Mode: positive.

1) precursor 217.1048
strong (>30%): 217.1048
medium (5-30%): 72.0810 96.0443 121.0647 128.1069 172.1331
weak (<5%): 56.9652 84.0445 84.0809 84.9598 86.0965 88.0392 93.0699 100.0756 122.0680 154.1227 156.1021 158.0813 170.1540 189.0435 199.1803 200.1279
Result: Ion formula probably C13H14NO2+. What was isolated is the M+1 isotope of that ion. RT 58 s.

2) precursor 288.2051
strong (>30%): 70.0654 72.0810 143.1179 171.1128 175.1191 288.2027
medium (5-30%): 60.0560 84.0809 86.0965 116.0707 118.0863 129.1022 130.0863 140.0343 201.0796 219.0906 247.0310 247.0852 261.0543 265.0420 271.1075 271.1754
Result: Peaks explained: 143.1179 C7H15N2O+, 72.0810 C4H10N+, 70.0654 C4H8N+. Ion C12H26N5O3+, likely [M+H]+ of C12H25N5O3; structure open. RT 59 s.

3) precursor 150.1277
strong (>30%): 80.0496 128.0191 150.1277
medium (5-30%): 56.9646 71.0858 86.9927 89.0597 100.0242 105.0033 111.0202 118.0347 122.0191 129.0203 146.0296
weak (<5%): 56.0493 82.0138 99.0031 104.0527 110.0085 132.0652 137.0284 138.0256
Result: Fragments: 80.0496 C5H6N+, 71.0858 C5H11+. Ion formula probably C10H16N+. RT 53 s.

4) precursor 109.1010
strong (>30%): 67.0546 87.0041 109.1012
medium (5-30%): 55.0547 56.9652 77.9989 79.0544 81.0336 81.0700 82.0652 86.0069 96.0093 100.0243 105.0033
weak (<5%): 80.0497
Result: Precursor loses C2H4 to 81.0700, C3H6 to 67.0546. Assigned ions: 81.0700 C6H9+, 67.0546 C5H7+, 55.0547 C4H7+. The ion is C8H13+. RT 58 s.

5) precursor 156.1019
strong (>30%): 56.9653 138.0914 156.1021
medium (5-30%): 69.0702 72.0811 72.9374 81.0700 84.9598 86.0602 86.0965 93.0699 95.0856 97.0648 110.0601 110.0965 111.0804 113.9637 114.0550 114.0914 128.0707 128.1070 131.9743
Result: Precursor loses H2O to 138.0914, C3H6 to 114.0550, CH3NO to 111.0804, C2H6O to 110.0601. Fragment formulas: 138.0914 C8H12NO+, 97.0648 C6H9O+. The ion is C8H14NO2+. RT 57 s.

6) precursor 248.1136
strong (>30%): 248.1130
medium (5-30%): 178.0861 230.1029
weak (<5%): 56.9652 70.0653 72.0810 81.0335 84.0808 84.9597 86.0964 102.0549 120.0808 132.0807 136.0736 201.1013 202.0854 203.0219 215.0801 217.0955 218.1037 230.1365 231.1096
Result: Precursor loses H2O to 230.1029, CH2O to 218.1037. Fragment formulas: 230.1029 C11H12N5O+, 120.0808 C8H10N+. Ion formula probably C11H14N5O2+. RT 55 s.
Structure candidates for C11H15N5O3 [M+H-H2O]+, most likely first: Galidesivir, N=c1[nH]cnc2c(C3NC(CO)C(O)C3O)c[nH]c12 10%; other 90%

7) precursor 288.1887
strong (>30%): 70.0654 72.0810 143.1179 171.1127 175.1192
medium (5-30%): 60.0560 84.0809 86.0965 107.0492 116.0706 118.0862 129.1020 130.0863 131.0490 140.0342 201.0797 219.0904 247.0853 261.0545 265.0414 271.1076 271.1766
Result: By mass alone: 118.0862 C5H12NO2+, 86.0965 C5H12N+, 84.0809 C5H10N+, 72.0810 C4H10N+, 70.0654 C4H8N+. Formula: undetermined. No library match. RT 61 s.

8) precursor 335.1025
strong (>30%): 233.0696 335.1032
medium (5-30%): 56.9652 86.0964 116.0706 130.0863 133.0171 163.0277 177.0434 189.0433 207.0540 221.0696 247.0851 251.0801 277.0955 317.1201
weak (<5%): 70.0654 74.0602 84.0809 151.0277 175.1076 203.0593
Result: Likely metal adduct ion. RT 56 s.

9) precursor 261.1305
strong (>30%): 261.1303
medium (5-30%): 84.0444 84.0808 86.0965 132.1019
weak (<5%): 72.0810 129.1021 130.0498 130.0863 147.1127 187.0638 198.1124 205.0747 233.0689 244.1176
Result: By mass alone: 132.1019 C6H14NO2+, 86.0965 C5H12N+, 84.0808 C5H10N+, 84.0444 C4H6NO+. Formula: undetermined. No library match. RT 61 s.

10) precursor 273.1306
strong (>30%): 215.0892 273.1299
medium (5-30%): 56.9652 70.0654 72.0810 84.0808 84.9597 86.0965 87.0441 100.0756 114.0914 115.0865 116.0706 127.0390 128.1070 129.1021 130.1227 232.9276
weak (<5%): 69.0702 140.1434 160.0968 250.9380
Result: By mass alone: 116.0706 C5H10NO2+, 114.0914 C6H12NO+, 86.0965 C5H12N+, 72.0810 C4H10N+, 70.0654 C4H8N+. Formula candidates: C9H17N6O4+ (score 0.11, explains 82%). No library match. RT 62 s.

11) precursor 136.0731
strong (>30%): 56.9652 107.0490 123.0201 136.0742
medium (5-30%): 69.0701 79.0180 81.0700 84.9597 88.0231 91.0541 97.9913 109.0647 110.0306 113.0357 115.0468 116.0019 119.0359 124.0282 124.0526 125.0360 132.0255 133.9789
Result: The ion is C6H11NNaO+. Another ion of the same compound would help confirm this. Some main peaks are unassigned, so the spectrum may be mixed. RT 54 s.

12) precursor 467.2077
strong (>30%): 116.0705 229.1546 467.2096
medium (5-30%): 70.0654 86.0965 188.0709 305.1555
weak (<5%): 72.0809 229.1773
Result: Precursor loses C6H10O5 to 305.1555. By mass alone: 116.0705 C5H10NO2+, 86.0965 C5H12N+, 72.0809 C4H10N+, 70.0654 C4H8N+. Formula: undetermined. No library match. RT 54 s.

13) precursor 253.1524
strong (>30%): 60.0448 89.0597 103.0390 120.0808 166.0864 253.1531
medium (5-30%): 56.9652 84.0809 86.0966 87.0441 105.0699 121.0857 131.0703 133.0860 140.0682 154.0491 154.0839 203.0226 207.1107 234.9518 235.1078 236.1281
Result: Precursor loses C2H6O to 207.1107. Fragments: 166.0864 C9H12NO2+, 103.0390 C4H7O3+. Ion C11H22N2NaO3+, likely [M+Na]+ of C11H22N2O3; structure open. Class: Carboxylic acids and derivatives. RT 58 s.

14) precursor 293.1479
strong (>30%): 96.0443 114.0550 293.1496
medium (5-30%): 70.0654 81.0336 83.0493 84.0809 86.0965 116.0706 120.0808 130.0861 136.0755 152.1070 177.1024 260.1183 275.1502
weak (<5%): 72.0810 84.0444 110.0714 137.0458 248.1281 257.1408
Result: By mass alone: 120.0808 C8H10N+, 116.0706 C5H10NO2+, 114.0550 C5H8NO2+, 84.0809 C5H10N+, 70.0654 C4H8N+. Formula candidates: C15H21N2O4+ (score 0.45, explains 81%). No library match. RT 55 s.

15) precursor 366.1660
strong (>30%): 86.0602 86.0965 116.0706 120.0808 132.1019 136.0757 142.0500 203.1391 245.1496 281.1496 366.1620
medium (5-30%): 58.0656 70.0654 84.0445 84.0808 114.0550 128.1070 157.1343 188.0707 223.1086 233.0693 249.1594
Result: Ion C17H24N3O6+, likely [M+H]+ of C17H23N3O6; structure open. This scan alone may not settle the call. RT 62 s.

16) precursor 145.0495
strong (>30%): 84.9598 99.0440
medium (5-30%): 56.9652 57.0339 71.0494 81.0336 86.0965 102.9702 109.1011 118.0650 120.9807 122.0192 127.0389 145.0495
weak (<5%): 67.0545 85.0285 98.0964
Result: Precursor loses H2O to 127.0389, CH2O2 to 99.0440, C2H2O3 to 71.0494. Main product ions: 127.0389 C6H7O3+, 99.0440 C5H7O2+, 81.0336 C5H5O+, 71.0494 C4H7O+, 67.0545 C5H7+, 57.0339 C3H5O+. Ion formula probably C6H9O4+. Some main peaks are unassigned, so the spectrum may be mixed. RT 60 s.

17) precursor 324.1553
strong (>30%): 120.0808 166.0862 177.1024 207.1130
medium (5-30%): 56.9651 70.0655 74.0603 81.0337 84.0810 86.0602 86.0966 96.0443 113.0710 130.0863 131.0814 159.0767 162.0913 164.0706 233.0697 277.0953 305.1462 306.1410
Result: Fragments: 207.1130 C11H15N2O2+, 177.1024 C10H13N2O+, 166.0862 C9H12NO2+, 131.0814 C5H11N2O2+, 120.0808 C8H10N+, 84.0810 C5H10N+. Ion C15H22N3O5+, likely [M+H]+ of C15H21N3O5; structure open. RT 57 s.
Structure candidates for C15H21N3O5 [M+H]+, most likely first: Ala-Ser-Phe, CC(N)C(=O)NC(CO)C(=O)NC(Cc1ccccc1)C(=O)O 9%; Gly-Thr-Phe, CC(O)C(NC(=O)CN)C(=O)NC(Cc1ccccc1)C(=O)O 9%; Ser-Ala-Phe, CC(NC(=O)C(N)CO)C(=O)NC(Cc1ccccc1)C(=O)O 8%; other 74%

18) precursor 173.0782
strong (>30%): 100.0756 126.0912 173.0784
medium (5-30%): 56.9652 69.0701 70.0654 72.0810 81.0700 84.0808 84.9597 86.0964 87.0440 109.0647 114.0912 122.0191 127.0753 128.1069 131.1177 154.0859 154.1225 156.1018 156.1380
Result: By mass alone: 70.0654 C4H8N+. Formula: undetermined. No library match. RT 54 s.

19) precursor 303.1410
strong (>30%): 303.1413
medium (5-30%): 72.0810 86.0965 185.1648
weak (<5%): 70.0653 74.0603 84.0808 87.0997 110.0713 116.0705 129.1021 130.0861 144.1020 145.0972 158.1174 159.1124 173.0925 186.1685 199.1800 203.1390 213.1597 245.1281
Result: By mass alone: 145.0972 C6H13N2O2+, 144.1020 C7H14NO2+, 86.0965 C5H12N+, 84.0808 C5H10N+, 72.0810 C4H10N+. Formula: undetermined. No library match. RT 61 s.

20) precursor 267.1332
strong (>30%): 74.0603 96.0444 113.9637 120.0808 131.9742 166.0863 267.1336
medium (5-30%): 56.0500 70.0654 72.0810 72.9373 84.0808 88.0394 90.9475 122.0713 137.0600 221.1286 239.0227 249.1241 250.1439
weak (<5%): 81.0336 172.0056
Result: Precursor loses CH2O2 to 221.1286. Fragment formulas: 221.1286 C12H17N2O2+, 166.0863 C9H12NO2+, 120.0808 C8H10N+, 96.0444 C5H6NO+, 74.0603 C3H8NO+, 72.0810 C4H10N+. The ion is C13H19N2O4+. Class: Carboxylic acids and derivatives. RT 60 s.

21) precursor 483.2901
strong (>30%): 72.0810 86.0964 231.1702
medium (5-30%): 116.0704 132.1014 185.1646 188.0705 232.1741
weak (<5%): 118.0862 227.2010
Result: By mass alone: 116.0704 C5H10NO2+, 86.0964 C5H12N+, 72.0810 C4H10N+. Formula candidates: C21H43N2O10+ (score 0.33, explains 90%). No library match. RT 53 s.

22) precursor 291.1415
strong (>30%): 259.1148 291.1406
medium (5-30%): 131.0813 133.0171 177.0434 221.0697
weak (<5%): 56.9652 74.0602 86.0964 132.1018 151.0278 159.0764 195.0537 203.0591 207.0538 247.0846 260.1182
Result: Precursor loses CH4O to 259.1148. Ion formula probably C12H20N4NaO3+. Another ion of the same compound would help confirm this. RT 56 s.

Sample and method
Species: Homo sapiens
Acquired on: Q Exactive
Study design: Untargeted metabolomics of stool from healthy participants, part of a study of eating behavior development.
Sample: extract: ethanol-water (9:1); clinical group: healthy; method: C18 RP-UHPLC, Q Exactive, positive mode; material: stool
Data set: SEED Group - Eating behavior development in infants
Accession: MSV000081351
